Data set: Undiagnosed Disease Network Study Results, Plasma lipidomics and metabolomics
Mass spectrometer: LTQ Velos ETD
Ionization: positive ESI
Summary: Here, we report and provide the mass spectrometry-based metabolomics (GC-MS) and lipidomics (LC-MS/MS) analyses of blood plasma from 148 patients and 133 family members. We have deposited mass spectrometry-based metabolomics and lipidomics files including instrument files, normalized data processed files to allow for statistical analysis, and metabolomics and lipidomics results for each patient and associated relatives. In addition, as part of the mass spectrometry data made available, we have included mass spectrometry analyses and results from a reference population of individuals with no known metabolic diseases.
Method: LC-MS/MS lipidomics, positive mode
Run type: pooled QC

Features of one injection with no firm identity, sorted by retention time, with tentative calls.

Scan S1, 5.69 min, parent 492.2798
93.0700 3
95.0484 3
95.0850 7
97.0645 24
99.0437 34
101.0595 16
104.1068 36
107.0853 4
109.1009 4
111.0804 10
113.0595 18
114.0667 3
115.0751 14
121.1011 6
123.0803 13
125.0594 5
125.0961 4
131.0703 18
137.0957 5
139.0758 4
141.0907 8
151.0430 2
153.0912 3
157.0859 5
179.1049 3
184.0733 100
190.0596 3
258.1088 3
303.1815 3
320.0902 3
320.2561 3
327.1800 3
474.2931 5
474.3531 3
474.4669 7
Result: Fragments with one fitting formula: 131.0703 C6H11O3+, 123.0803 C8H11O+, 121.1011 C9H13+, 115.0751 C6H11O2+, 113.0595 C6H9O2+, 111.0804 C7H11O+, 104.1068 C5H14NO+, 101.0595 C5H9O2+, 97.0645 C6H9O+, 95.0850 C7H11+. Often a marker: 104.1068 (choline); isomers are possible. Formula: undetermined. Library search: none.

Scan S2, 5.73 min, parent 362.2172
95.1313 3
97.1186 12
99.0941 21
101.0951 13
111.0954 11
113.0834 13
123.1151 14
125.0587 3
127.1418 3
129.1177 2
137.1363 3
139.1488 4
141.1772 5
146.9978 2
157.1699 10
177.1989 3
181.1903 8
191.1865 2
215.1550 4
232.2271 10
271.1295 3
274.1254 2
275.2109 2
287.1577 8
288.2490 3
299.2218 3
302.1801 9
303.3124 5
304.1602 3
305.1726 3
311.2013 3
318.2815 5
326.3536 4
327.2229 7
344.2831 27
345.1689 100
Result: Composition C17H32NO7+; not identified further. A better scan would help confirm this.

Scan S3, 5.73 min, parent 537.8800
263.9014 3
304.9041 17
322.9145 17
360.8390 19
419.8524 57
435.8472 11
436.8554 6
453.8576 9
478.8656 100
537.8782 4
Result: Reads as inorganic or metal-containing ion. (p = 0.80)

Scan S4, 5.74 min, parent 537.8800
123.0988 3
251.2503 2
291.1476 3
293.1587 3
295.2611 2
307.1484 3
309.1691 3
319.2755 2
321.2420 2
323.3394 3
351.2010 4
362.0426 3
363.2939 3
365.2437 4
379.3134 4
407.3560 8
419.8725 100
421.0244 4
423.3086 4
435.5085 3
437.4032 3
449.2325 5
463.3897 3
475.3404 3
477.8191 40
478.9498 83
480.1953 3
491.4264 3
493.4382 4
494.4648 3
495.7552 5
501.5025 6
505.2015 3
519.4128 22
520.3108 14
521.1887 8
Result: Reads as inorganic or metal-containing ion. A better scan would help confirm this. (p = 0.78)

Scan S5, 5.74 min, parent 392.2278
95.0845 30
97.0646 78 C6H9O+
99.0438 100 C5H7O2+
101.0596 76 C5H9O2+
107.8552 17
108.8938 17
109.0648 32 C7H9O+
109.1011 34 C8H13+
111.0435 29 C6H7O2+
113.0597 94 C6H9O2+
115.0754 62 C6H11O2+
121.1006 32 C9H13+
123.0804 49 C8H11O+
127.0754 27 C7H11O2+
131.0700 27 C6H11O3+
139.0751 27 C8H11O2+
149.0231 24 C8H5O3+
160.0912 19
169.0852 20 C9H13O3+
172.2136 20
239.1498 19 C10H23O6+ (C8H11NO2 lost)
374.3058 35
Result: Best ion formula, uncertain: C18H34NO8+. (p = 0.64)

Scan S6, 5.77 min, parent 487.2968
319.1092 18 C17H20O4P+ (C12H24 lost)
375.1718 100 C21H28O4P+ (C8H16 lost)
431.2345 14 C25H36O4P+ (C4H8 lost)
Result: Tentatively CC(C)(C)c1cc2c(c(C(C)(C)C)c1)OP(=O)(O)Oc1c(cc(C(C)(C)C)cc1C(C)(C)C)C2 (C29H43O4P, [M+H]+). Likely class: Organic phosphoric acids and derivatives. (p = 0.53).
Ranked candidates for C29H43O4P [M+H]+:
CC(C)(C)c1cc2c(c(C(C)(C)C)c1)OP(=O)(O)Oc1c(cc(C(C)(C)C)cc1C(C)(C)C)C2 0.53
CC(C)(C)c1ccc2c(C(C)(C)C)c1Cc1c(C(C)(C)C)ccc(c1C(C)(C)C)OP(=O)(O)O2 0.04
COP1(=O)Oc2c(cc(C(C)(C)C)cc2C(C)(C)C)-c2cc(C(C)(C)C)cc(C(C)(C)C)c2O1 0.04
CC(C)(C)c1cc2c(c(C(C)(C)C)c1)Cc1c(cc(C(C)(C)C)cc1C(C)(C)C)OP(=O)(O)O2 0.04
none of these 0.35

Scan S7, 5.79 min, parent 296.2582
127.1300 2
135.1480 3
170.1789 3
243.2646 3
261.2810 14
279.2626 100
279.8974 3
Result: Best ion formula, uncertain: C18H34NO2+. Some main peaks are unassigned, so the spectrum may be mixed.

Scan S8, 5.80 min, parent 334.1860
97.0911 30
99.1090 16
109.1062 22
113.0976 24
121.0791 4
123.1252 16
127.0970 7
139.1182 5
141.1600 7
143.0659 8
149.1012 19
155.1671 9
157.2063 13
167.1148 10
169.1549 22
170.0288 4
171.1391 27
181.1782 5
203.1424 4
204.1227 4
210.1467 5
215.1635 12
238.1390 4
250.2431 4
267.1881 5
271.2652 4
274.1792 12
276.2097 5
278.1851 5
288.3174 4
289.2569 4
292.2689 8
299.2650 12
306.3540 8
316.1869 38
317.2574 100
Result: Best ion formula, uncertain: C15H28NO7+. A better scan would help confirm this.
